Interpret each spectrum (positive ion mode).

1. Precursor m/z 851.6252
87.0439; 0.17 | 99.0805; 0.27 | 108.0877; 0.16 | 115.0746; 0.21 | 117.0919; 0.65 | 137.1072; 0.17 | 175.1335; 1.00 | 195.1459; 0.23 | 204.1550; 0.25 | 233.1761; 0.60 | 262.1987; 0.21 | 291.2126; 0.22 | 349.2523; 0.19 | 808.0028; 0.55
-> Low-mass fragments fit 137.1072 C8H13N2+, 117.0919 C6H13O2+, 87.0439 C4H7O2+. Formula: undetermined. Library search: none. RT 545 s.

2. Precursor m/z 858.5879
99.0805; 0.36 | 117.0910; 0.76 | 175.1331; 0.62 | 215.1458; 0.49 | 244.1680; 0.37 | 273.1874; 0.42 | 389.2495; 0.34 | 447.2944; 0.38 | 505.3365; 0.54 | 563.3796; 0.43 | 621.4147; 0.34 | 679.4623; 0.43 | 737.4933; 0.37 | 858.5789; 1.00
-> Formula: undetermined. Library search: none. RT 552 s.

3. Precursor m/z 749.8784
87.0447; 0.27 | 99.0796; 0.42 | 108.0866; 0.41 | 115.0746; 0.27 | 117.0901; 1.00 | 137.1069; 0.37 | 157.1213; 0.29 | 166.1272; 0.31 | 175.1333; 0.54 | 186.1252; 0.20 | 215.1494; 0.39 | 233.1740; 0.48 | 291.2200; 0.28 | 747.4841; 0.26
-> Low-mass fragments fit 137.1069 C8H13N2+, 87.0447 C4H7O2+. Formula: undetermined. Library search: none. RT 552 s.

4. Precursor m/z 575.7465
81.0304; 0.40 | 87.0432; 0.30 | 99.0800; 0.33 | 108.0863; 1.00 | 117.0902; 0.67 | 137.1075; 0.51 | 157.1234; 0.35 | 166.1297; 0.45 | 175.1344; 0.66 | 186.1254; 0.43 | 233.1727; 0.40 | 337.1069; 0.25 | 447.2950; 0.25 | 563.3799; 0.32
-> Low-mass fragments fit 157.1234 C9H17O2+, 137.1075 C8H13N2+. Formula: undetermined. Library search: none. RT 547 s.

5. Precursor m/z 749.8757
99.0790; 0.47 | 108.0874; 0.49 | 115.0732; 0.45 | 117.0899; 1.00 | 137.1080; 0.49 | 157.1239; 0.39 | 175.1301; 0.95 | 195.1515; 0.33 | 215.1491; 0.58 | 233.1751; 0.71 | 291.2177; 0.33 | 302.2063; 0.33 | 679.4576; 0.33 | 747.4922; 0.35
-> Low-mass fragments fit 137.1080 C8H13N2+. Formula: undetermined. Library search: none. RT 549 s.

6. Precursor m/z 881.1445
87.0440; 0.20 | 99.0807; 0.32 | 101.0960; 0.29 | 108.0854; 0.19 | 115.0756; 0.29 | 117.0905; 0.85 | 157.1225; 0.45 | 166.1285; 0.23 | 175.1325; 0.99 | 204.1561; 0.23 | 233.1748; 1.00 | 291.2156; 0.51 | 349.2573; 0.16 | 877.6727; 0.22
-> Low-mass fragments fit 157.1225 C9H17O2+, 115.0756 C6H11O2+, 99.0807 C6H11O+, 87.0440 C4H7O2+. Formula: undetermined. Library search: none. RT 558 s.

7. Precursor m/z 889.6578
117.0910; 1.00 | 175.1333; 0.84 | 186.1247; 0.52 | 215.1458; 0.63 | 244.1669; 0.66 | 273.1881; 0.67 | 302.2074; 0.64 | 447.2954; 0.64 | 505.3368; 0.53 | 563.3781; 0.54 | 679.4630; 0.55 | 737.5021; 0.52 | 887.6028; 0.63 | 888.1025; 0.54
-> Formula: undetermined. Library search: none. RT 559 s.

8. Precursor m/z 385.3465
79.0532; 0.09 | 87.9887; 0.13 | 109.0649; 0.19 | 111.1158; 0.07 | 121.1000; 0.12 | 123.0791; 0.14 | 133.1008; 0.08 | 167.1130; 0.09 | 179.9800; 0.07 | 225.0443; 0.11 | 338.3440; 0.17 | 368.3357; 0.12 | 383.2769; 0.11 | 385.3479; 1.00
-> Best ion formula, uncertain: C27H45O+. RT 562 s.

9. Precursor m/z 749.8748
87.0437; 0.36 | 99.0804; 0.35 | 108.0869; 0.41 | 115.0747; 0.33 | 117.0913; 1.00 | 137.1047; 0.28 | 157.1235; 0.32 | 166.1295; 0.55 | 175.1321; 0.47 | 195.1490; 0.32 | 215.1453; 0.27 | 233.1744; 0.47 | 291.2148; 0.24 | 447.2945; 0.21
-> Low-mass fragments fit 117.0913 C6H13O2+, 87.0437 C4H7O2+. Formula: undetermined. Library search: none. RT 554 s.

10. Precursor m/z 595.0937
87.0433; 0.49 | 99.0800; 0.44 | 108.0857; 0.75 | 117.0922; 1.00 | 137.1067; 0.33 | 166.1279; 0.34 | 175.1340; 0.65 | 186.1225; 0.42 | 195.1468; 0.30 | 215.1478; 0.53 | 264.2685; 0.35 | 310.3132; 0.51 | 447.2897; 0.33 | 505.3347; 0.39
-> Low-mass fragments fit 137.1067 C8H13N2+, 87.0433 C4H7O2+. Formula: undetermined. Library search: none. RT 559 s.

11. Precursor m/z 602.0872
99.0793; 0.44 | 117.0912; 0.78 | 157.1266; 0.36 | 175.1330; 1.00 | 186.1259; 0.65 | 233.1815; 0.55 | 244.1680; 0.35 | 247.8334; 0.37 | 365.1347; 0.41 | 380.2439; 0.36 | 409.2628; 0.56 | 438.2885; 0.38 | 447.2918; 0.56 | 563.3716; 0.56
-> Low-mass fragments fit 117.0912 C6H13O2+. Formula: undetermined. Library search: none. RT 557 s.

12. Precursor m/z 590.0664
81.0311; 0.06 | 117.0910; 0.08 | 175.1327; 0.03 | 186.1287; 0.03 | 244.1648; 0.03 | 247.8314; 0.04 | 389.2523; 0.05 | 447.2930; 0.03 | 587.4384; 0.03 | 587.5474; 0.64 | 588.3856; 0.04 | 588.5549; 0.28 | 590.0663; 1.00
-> Likely inorganic or metal-containing ion. RT 545 s.

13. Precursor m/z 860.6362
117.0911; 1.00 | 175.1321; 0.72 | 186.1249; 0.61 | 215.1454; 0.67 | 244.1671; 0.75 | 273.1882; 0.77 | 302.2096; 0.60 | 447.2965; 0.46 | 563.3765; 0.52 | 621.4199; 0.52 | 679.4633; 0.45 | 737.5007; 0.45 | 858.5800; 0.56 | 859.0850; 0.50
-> Formula: undetermined. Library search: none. RT 549 s.

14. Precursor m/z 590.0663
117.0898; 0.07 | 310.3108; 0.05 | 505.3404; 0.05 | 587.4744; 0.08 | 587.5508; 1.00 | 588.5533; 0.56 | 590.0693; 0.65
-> Likely inorganic or metal-containing ion. This scan alone may not settle the call. RT 544 s.

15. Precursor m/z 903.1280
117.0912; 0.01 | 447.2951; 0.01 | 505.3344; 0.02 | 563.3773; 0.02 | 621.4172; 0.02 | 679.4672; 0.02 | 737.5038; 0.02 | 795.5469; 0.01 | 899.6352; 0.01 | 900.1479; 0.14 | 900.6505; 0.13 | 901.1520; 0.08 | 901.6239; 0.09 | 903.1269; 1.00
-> Low-mass fragments fit 117.0912 C6H13O2+. Formula: undetermined. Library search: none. RT 560 s.

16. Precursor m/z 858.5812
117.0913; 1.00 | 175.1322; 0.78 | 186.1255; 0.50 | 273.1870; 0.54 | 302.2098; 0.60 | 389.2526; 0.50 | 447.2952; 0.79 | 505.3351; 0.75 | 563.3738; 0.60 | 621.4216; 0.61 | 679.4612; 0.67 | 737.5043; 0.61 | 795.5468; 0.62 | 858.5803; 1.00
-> Low-mass fragments fit 117.0913 C6H13O2+. Formula: undetermined. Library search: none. RT 549 s.

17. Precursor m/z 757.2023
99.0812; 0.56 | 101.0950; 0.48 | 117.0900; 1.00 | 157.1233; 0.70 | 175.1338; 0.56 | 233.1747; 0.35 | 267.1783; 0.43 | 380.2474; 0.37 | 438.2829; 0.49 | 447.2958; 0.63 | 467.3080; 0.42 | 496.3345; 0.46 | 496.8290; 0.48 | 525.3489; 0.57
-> Low-mass fragments fit 157.1233 C9H17O2+, 99.0812 C6H11O+. Formula: undetermined. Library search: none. RT 554 s.

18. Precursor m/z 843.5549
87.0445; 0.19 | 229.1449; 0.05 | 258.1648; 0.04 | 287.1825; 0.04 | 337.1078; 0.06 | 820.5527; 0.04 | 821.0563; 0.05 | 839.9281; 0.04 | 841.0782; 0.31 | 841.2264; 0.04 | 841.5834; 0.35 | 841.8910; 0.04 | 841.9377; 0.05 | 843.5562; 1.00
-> Low-mass fragments fit 87.0445 C4H7O2+. Formula: undetermined. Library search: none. RT 550 s.

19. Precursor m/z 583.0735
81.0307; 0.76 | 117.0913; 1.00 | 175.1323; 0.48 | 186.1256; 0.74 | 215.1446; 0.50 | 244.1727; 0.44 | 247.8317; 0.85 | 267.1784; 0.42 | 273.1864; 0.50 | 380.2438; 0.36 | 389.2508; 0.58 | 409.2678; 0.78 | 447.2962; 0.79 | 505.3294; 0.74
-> Low-mass fragments fit 117.0913 C6H13O2+. Formula: undetermined. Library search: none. RT 547 s.

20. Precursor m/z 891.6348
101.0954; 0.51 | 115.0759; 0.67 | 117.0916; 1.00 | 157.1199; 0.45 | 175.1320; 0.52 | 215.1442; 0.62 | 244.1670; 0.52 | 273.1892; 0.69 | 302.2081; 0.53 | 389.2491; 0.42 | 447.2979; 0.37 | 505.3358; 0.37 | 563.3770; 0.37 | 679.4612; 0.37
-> Low-mass fragments fit 117.0916 C6H13O2+, 115.0759 C6H11O2+. Formula: undetermined. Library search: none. RT 555 s.

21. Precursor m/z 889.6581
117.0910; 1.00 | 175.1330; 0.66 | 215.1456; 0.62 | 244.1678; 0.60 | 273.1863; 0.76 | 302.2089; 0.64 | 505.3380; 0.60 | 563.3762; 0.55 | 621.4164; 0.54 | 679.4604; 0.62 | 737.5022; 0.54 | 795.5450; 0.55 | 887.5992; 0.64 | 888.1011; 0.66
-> Formula: undetermined. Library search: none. RT 561 s.

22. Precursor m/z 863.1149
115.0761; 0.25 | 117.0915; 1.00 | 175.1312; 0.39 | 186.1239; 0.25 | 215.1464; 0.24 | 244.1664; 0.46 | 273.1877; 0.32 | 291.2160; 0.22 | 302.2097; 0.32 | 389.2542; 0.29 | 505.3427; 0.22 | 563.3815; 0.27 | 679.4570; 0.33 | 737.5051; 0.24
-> Low-mass fragments fit 117.0915 C6H13O2+, 115.0761 C6H11O2+. Formula: undetermined. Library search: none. RT 544 s.

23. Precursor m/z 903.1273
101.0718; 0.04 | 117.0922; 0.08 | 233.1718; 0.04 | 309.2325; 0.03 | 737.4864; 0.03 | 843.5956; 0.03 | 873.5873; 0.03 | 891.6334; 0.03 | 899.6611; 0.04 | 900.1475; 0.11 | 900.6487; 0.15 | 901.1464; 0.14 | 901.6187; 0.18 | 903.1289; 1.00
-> Low-mass fragments fit 101.0718 C4H9N2O+. Formula: undetermined. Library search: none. RT 553 s.

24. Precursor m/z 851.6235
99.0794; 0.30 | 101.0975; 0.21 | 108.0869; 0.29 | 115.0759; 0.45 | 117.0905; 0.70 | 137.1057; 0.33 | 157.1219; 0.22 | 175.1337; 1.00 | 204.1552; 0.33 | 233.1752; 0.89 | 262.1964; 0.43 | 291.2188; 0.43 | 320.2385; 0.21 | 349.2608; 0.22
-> Low-mass fragments fit 115.0759 C6H11O2+. Formula: undetermined. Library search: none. RT 547 s.

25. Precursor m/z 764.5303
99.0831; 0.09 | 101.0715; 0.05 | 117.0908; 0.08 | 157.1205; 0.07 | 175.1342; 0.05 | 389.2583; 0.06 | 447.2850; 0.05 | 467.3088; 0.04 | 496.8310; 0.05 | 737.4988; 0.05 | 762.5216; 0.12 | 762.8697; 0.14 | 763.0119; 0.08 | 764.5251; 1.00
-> Low-mass fragments fit 101.0715 C4H9N2O+. Formula: undetermined. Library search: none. RT 552 s.

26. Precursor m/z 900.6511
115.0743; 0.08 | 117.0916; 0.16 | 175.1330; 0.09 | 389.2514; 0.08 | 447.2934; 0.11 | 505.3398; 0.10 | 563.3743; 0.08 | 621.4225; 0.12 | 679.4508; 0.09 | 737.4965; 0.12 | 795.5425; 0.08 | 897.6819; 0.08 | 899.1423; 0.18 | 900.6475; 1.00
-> Low-mass fragments fit 117.0916 C6H13O2+. Formula: undetermined. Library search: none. RT 558 s.

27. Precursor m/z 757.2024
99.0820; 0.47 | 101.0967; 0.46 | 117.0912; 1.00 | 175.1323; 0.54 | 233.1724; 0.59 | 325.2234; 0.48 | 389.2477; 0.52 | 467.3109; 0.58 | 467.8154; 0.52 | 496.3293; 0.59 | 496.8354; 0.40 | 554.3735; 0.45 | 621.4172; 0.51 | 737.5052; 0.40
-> Low-mass fragments fit 117.0912 C6H13O2+, 101.0967 C6H13O+. Formula: undetermined. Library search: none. RT 552 s.

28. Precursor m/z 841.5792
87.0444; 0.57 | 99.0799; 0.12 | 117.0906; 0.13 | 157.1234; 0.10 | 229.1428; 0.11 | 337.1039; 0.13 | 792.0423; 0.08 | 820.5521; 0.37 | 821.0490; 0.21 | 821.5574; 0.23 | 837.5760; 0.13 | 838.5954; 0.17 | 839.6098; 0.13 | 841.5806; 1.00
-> Low-mass fragments fit 157.1234 C9H17O2+, 87.0444 C4H7O2+. Formula: undetermined. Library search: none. RT 551 s.

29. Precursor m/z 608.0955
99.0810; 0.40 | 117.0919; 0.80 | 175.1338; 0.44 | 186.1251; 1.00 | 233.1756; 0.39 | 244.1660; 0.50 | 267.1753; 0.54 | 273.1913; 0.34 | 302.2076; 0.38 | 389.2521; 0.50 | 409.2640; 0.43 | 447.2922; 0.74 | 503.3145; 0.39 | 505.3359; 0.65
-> Low-mass fragments fit 117.0919 C6H13O2+, 99.0810 C6H11O+. Formula: undetermined. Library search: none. RT 560 s.

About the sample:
Sample origin: Homo sapiens
Instrument: maXis
This injection: material: feces
Study: Danone fermentation study
Repository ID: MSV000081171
